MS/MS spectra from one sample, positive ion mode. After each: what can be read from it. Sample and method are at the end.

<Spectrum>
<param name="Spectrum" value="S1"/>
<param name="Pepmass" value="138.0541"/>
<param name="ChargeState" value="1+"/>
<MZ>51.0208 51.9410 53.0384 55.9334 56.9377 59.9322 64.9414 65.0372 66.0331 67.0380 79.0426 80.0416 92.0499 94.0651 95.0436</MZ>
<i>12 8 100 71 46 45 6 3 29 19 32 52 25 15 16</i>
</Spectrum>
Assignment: The ion is C7H8NO2+. Much of the strong signal is not assigned to this ion. RT 19 s.

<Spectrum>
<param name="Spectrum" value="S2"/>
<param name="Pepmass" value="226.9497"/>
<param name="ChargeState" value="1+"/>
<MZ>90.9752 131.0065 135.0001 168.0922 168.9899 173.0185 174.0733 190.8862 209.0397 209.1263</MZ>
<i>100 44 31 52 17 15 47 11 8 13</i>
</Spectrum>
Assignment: Likely salt cluster ion: C3HO4F3Na3+. This scan alone may not settle the call. (p = 0.95). RT 21 s.

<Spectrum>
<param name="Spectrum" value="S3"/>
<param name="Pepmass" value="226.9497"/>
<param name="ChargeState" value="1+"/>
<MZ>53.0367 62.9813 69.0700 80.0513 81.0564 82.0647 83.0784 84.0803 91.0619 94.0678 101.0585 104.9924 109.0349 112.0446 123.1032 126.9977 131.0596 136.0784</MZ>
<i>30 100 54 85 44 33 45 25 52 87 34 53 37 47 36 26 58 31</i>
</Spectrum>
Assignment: Likely inorganic or metal-containing ion. This scan alone may not settle the call. (p = 0.74). RT 21 s.

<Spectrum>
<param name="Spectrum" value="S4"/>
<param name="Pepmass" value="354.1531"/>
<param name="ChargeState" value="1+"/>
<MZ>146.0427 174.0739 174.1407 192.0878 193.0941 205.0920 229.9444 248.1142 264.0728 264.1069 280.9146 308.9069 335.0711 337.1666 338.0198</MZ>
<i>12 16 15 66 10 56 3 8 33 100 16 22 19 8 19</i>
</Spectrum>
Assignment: Tentative formulas, best first: C17H24NO7+ 0.30. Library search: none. RT 25 s.

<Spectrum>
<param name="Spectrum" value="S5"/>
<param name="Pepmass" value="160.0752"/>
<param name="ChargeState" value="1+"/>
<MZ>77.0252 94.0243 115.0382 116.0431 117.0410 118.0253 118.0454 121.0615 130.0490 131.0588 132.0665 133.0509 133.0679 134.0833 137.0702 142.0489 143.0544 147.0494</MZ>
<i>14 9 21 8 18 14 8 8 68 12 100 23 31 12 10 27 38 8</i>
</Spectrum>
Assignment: The ion is C10H10NO+. This scan alone may not settle the call. Much of the strong signal is not assigned to this ion. RT 31 s.

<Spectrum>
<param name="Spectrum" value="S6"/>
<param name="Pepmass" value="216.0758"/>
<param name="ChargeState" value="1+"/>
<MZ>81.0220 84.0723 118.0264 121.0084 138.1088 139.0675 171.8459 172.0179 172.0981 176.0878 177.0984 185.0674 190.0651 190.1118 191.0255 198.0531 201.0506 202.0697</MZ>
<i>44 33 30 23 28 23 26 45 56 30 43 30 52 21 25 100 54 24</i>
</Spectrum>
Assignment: Ion formula probably C11H10N3O2+. This scan alone may not settle the call. RT 33 s.

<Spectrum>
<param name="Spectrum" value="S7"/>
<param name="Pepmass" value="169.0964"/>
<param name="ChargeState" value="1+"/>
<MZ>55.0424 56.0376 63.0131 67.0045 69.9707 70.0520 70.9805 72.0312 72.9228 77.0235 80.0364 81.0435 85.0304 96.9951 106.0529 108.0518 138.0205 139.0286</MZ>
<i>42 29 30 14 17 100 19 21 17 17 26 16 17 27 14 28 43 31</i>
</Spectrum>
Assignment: Ion formula probably C8H13N2O2+. Much of the strong signal is not assigned to this ion. RT 35 s.

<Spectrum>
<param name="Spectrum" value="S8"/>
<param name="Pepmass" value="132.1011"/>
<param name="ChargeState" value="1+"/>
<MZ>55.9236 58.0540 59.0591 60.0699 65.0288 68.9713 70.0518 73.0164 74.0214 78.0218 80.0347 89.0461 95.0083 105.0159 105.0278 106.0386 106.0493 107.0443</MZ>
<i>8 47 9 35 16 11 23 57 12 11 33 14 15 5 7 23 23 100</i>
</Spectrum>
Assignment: Ion formula probably C6H14NO2+. RT 37 s.

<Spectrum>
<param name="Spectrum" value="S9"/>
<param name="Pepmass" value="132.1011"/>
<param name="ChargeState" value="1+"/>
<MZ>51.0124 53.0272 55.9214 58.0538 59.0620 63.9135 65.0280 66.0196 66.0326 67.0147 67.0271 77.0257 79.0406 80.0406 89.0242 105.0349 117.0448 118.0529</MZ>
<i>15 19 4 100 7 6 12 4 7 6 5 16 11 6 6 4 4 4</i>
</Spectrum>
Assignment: Ion formula probably C6H14NO2+. This scan alone may not settle the call. Much of the strong signal is not assigned to this ion. RT 38 s.

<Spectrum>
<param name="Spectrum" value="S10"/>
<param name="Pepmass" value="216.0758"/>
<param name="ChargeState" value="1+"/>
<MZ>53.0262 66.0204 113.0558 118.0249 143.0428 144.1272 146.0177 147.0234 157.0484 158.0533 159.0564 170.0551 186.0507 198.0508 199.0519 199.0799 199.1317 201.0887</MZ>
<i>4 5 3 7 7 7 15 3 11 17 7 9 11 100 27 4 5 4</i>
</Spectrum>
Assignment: Ion formula probably C11H10N3O2+. This scan alone may not settle the call. Much of the strong signal is not assigned to this ion. RT 39 s.

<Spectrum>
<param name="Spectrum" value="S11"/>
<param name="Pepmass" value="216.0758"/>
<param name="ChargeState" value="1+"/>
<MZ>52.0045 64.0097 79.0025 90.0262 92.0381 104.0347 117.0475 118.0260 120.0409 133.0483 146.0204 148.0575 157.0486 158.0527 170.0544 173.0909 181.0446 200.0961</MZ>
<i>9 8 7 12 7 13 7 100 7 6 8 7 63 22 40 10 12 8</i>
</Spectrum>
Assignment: Ion formula probably C11H10N3O2+. This scan alone may not settle the call. Much of the strong signal is not assigned to this ion. RT 39 s.

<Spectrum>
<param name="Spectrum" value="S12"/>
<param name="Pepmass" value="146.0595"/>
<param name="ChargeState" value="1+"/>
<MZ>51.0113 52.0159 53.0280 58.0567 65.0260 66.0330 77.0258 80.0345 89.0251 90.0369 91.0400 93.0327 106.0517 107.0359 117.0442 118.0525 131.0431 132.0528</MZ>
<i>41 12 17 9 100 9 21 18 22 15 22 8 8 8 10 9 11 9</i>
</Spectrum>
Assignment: Ion formula probably C9H8NO+. (p = 0.60). RT 41 s.
Peaks: 93.0327 = C6H5O+ (C3H3N lost) | 66.0330 = C4H4N+ (C5H4O lost)

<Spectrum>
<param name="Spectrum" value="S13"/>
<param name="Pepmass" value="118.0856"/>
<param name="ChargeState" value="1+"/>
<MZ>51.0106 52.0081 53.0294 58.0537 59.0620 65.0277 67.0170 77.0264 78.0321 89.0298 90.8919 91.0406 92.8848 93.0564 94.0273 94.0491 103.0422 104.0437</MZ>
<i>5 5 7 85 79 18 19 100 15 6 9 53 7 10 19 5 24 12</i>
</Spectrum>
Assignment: Ion formula probably C5H12NO2+. Much of the strong signal is not assigned to this ion. RT 41 s.

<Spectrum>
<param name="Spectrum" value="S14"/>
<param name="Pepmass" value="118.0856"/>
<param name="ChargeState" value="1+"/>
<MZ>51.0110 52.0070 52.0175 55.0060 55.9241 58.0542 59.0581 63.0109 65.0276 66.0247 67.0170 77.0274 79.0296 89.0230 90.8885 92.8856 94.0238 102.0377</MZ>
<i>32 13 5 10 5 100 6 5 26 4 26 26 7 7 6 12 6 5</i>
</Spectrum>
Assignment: Ion formula probably C5H12NO2+. This scan alone may not settle the call. Much of the strong signal is not assigned to this ion. RT 41 s.

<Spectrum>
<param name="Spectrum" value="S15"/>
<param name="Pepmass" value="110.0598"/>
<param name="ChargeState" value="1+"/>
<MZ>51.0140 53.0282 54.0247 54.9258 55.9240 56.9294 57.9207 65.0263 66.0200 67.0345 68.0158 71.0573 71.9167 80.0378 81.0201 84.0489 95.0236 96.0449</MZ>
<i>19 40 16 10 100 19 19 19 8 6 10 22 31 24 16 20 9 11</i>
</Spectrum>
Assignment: Ion formula probably C6H8NO+. This scan alone may not settle the call. Much of the strong signal is not assigned to this ion. RT 44 s.

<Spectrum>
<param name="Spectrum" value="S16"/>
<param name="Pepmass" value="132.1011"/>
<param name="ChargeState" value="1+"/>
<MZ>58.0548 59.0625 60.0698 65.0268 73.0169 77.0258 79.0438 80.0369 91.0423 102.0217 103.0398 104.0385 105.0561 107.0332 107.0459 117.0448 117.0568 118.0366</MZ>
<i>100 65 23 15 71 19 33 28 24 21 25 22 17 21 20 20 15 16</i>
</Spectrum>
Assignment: Ion formula probably C6H14NO2+. Much of the strong signal is not assigned to this ion. RT 46 s.

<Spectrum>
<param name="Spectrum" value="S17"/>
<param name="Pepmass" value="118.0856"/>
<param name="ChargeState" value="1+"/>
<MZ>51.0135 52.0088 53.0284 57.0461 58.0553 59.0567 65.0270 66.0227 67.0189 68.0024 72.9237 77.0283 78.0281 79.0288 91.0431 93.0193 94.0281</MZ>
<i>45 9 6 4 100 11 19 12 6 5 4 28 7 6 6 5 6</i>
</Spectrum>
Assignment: Ion formula probably C5H12NO2+. This scan alone may not settle the call. Much of the strong signal is not assigned to this ion. RT 48 s.

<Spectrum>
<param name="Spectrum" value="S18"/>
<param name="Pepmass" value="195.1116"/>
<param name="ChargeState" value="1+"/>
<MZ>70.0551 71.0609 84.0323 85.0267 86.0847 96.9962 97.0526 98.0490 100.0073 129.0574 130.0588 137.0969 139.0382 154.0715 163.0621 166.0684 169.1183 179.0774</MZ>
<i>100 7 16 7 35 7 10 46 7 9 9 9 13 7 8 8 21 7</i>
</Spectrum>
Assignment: Ion formula probably C10H15N2O2+. This scan alone may not settle the call. RT 50 s.

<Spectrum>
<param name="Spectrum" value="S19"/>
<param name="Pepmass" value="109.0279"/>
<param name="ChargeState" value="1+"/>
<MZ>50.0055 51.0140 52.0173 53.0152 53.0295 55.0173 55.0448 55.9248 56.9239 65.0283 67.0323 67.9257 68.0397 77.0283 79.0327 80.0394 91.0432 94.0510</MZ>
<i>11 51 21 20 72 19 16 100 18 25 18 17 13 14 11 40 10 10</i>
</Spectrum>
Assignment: The ion is C6H5O2+. This scan alone may not settle the call. Much of the strong signal is not assigned to this ion. RT 51 s.

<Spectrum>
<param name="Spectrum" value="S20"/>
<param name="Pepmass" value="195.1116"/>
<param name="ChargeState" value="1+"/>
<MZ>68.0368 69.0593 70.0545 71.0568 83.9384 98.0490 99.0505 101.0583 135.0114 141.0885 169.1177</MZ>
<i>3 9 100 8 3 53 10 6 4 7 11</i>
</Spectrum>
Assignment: Ion formula probably C10H15N2O2+. This scan alone may not settle the call. Much of the strong signal is not assigned to this ion. RT 52 s.

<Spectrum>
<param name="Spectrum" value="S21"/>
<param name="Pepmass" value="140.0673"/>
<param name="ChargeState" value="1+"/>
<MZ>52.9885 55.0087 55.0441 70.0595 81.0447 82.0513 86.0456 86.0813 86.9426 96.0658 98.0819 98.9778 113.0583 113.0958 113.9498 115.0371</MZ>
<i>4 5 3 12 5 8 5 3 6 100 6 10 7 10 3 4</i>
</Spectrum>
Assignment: Ion formula probably C5H11NNaO2+. This scan alone may not settle the call. RT 52 s.

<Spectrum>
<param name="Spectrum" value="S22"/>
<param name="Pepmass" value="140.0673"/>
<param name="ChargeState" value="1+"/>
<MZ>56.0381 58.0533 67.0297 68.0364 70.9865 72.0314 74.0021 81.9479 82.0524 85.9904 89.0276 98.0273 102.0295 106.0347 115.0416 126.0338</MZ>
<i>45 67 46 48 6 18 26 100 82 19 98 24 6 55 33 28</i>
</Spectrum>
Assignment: Ion formula probably C5H11NNaO2+. This scan alone may not settle the call. Much of the strong signal is not assigned to this ion. RT 53 s.

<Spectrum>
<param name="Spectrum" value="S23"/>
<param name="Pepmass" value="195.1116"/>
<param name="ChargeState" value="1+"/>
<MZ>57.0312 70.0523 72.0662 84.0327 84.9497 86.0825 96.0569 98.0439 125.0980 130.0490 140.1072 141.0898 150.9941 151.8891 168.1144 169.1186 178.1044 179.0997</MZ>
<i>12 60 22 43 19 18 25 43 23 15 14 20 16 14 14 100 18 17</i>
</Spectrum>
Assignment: Ion formula probably C10H15N2O2+. This scan alone may not settle the call. RT 54 s.

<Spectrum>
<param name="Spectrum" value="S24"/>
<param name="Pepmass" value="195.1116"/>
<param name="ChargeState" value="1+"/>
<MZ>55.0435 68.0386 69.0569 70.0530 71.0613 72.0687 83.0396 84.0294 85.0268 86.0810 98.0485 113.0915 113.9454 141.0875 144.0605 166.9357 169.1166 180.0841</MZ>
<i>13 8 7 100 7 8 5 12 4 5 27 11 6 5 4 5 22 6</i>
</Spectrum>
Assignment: Ion formula probably C10H15N2O2+. This scan alone may not settle the call. (p = 0.81). RT 54 s.
Peaks: 85.0268 = C4H5O2+ | 71.0613 = C3H7N2+
Chance of each structure for C10H14N2O2 [M+H]+: O=C1C2CCCN2C(=O)C2CCCN12 (0.15) | other (0.85)

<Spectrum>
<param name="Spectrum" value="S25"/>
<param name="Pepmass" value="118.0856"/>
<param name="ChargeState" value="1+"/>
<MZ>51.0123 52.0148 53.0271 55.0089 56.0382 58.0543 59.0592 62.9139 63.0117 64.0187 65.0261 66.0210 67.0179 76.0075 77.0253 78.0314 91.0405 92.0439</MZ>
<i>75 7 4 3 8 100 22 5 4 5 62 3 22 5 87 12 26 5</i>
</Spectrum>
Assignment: Ion formula probably C5H12NO2+. This scan alone may not settle the call. Much of the strong signal is not assigned to this ion. RT 55 s.

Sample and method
Sample origin: Antarctic bacteria
Mass spectrometer: Agilent QTOF
Preparation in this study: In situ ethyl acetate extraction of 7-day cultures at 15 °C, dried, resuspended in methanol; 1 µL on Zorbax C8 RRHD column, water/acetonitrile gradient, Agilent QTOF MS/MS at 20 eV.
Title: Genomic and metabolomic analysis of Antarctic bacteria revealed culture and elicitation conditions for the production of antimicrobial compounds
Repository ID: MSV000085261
